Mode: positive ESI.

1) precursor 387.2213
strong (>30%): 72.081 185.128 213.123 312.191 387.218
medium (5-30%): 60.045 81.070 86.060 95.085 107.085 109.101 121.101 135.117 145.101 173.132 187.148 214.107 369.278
Low-mass fragments fit 173.132 C13H17+, 145.101 C11H13+, 135.117 C10H15+, 121.101 C9H13+, 109.101 C8H13+, 107.085 C8H11+, 95.085 C7H11+, 86.060 C4H8NO+, 81.070 C6H9+, 72.081 C4H10N+, 60.045 C2H6NO+. Elutes at 7.3 min.

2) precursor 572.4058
strong (>30%): 184.073 [C5H15NO4P+]
medium (5-30%): 86.096 [C5H12N+] 104.107 [C5H14NO+] 125.000 [C2H6O4P+] 572.406 [C31H59NO6P+ (precursor)]
weak (<5%): 60.081 [C3H10N+] 185.077
Tentatively the lipid LPC 23:2 or its isomer PC O-23:2 (C31H60NO7P, [M+H-H2O]+). Elutes at 7.3 min.

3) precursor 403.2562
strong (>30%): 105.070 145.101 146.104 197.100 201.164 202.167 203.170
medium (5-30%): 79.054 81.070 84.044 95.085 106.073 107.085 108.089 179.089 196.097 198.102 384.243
Low-mass fragments fit 145.101 C11H13+, 107.085 C8H11+, 105.070 C8H9+, 95.085 C7H11+, 84.044 C4H6NO+, 81.070 C6H9+, 79.054 C6H7+. Often a marker: 84.044 (glutamate or glutamine fragment); isomers are possible. Elutes at 7.3 min.

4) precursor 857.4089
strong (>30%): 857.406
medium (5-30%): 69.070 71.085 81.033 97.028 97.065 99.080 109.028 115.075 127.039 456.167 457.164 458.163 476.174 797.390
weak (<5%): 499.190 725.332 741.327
Mass differences fit C2H4O2 to 797.390. Low-mass fragments fit 127.039 C6H7O3+, 115.075 C6H11O2+, 109.028 C6H5O2+, 99.080 C6H11O+, 97.065 C6H9O+, 97.028 C5H5O2+, 81.033 C5H5O+, 71.085 C5H11+, 69.070 C5H9+. Elutes at 7.3 min.

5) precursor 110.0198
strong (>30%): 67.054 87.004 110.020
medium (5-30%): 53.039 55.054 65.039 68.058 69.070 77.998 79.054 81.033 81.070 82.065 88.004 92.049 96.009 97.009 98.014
Probably not a sample metabolite as such: magnesium adduct ion, MgC2H4N3O+. This scan alone may not settle the call. Elutes at 7.3 min.

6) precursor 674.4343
strong (>30%): 95.085 [C7H11+] 116.070 [C5H10NO2+] 155.081 [C7H11N2O2+] 162.076 [C6H12NO4+] 164.070 [C9H10NO2+] 247.128 [C10H19N2O5+] 303.267 [C21H35O+] 377.304 [C24H41O3+]
medium (5-30%): 81.070 [C6H9+] 98.060 [C5H8NO+] 144.065 [C6H10NO3+] 184.073 [C9H12O4+•] 201.123 [C9H17N2O3+] 298.139 [C13H20N3O5+] 359.294 [C24H39O2+] 428.315 [C27H42NO3+] 513.368 [C31H49N2O4+] 674.434 [C37H60N3O8+ (precursor)]
[M+H]+ of C37H59N3O8; a weak lead is Fusaristatin B, C=C1NC(=O)C(C)C(CCC(C)C(=O)C=CC(C)=CCCC(C)CCCCCC)OC(=O)C(CCCC(=O)O)NC(=O)C(C)CNC1=O or something close to it. Elutes at 7.3 min.
Chance of each structure for C37H59N3O8 [M+H]+: Fusaristatin B, C=C1NC(=O)C(C)C(CCC(C)C(=O)C=CC(C)=CCCC(C)CCCCCC)OC(=O)C(CCCC(=O)O)NC(=O)C(C)CNC1=O, p=38%; not listed, p=62%

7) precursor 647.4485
strong (>30%): 335.218 [C18H32NaO4+] 647.447 [C36H64NaO8+ (precursor)]
weak (<5%): 81.070 [C6H9+] 89.060 95.085 [C7H11+] 107.085 [C8H11+] 109.101 [C8H13+] 121.101 [C9H13+] 133.086 135.117 [C10H15+] 195.099 [C9H16NaO3+] 317.208 [C18H30NaO3+] 333.203 [C18H30NaO4+] 334.206 336.221 351.213 [C18H32NaO5+] 353.229 [C18H34NaO5+] 629.437 [C36H62NaO7+ (H2O lost)]
Best ion formula, uncertain: C36H64NaO8+. Elutes at 7.3 min.

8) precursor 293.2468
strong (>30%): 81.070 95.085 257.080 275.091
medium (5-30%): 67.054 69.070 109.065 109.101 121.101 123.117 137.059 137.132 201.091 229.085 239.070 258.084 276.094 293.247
Composition C19H33O2+; not identified further. Elutes at 7.3 min.

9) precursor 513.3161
strong (>30%): 513.317 [C29H46NaO6+ (precursor)]
medium (5-30%): 261.109 [C13H18NaO4+] 385.234 [C22H34NaO4+]
weak (<5%): 57.070 [C4H9+] 71.085 [C5H11+] 89.060 100.112 131.049 [C9H7O+] 133.086 145.075 170.154 229.083 [C12H14NaO3+] 229.195 [C17H25+] 275.117 354.216 386.238 481.291 [C28H42NaO5+ (CH4O lost)] 495.202
Best ion formula, uncertain: C29H46NaO6+. This scan alone may not settle the call. Elutes at 7.4 min.

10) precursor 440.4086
strong (>30%): 283.262 [C18H35O2+] 340.320 [C21H42NO2+] 440.408 [C27H54NO3+ (precursor)]
medium (5-30%): 62.060 [C2H8NO+] 81.070 [C6H9+] 85.065 [C5H9O+] 102.091 [C5H12NO+] 123.117 [C9H15+] 145.101 [C11H13+] 196.096 201.163 [C15H21+] 300.289 [C18H38NO2+] 341.323 382.236 400.247
weak (<5%): 57.070 [C4H9+] 178.086 284.266
Best ion formula, uncertain: C27H54NO3+. Elutes at 7.4 min.
Chance of each structure for C27H53NO3 [M+H]+: CCCCCCCCCCCCCCCC(=O)OCCN1C(C)(C)CC(O)CC1(C)C (in silico), p=14%; not listed, p=86%

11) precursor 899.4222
strong (>30%): 899.420 [C42H68NaO19+ (precursor)]
medium (5-30%): 71.085 [C5H11+] 81.033 [C5H5O+] 97.028 [C5H5O2+] 99.080 [C6H11O+] 109.028 [C6H5O2+] 115.075 [C6H11O2+] 127.039 [C6H7O3+] 296.065 [C15H13NaO5+•] 297.068 609.256 783.338 [C36H56NaO17+] 839.400 [C40H64NaO17+ (C2H4O2 lost)]
weak (<5%): 69.070 [C5H9+] 169.049 [C8H9O4+] 459.173 [C35H23O+] 465.130 680.310
Best ion formula, uncertain: C42H68NaO19+. Elutes at 7.4 min.

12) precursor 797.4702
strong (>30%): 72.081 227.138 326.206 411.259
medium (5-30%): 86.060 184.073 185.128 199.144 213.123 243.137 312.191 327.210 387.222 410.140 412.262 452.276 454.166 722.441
Low-mass fragments fit 86.060 C4H8NO+, 72.081 C4H10N+. Elutes at 7.4 min.

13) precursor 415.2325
strong (>30%): 58.065 [C3H8N+] 312.170 [C18H22N3O2+]
medium (5-30%): 119.085 [C9H11+] 159.116 [C12H15+] 171.149 [C9H19N2O+] 181.049 [C9H9O4+] 188.055 189.102 [C11H13N2O+] 199.144 [C10H19N2O2+] 200.091 [C9H14NO4+] 217.097 [C12H13N2O2+] 238.154 [C12H20N3O2+] 256.180 [C16H22N3+] 302.149 [C16H20N3O3+] 330.180 [C18H24N3O3+ (C4H7NO lost)] 358.211 [C20H28N3O3+ (C2H3NO lost)] 373.236 [C21H31N3O3+•] 415.233 [C22H31N4O4+ (precursor)]
[M+H]+ of C22H30N4O4; a weak lead is Tentoxin, CC(C)CC1NC(=O)C(C)N(C)C(=O)CNC(=O)C(=Cc2ccccc2)N(C)C1=O or something close to it. Class: Carboxylic acids and derivatives. Elutes at 7.4 min.
Chance of each structure for C22H30N4O4 [M+H]+: Tentoxin, CC(C)CC1NC(=O)C(C)N(C)C(=O)CNC(=O)C(=Cc2ccccc2)N(C)C1=O, p=68%; CC(C)CC1NC(=O)C(=Cc2ccccc2)N(C)C(=O)CNC(=O)C(C)N(C)C1=O, p=3%; not listed, p=29%

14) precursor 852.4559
strong (>30%): 71.085 [C5H11+] 99.080 [C6H11O+]
medium (5-30%): 81.033 [C5H5O+] 97.028 [C5H5O2+] 97.065 [C6H9O+] 109.028 [C6H5O2+] 127.039 [C6H7O3+] 187.060 [C8H11O5+] 285.133 [C14H21O6+] 303.143 [C14H23O7+]
weak (<5%): 69.070 85.028 100.083 115.075 169.049 225.112 243.122 454.166
Best ion formula, uncertain: C40H70NO18+. This ion alone may not settle the call. Elutes at 7.4 min.

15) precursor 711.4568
strong (>30%): 177.052 [C8H10NaO3+] 367.223 [C22H32NaO3+]
medium (5-30%): 368.226
weak (<5%): 178.055
Best ion formula, uncertain: C44H64NaO6+. Class: Prenol lipids. Elutes at 7.4 min.

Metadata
MS platform: Q Exactive
Run type: pooled QC
Method: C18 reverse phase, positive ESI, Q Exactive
Project: Chemical and Genetic Fungal Diversity
Tags: LCMS, ALTERNARIA
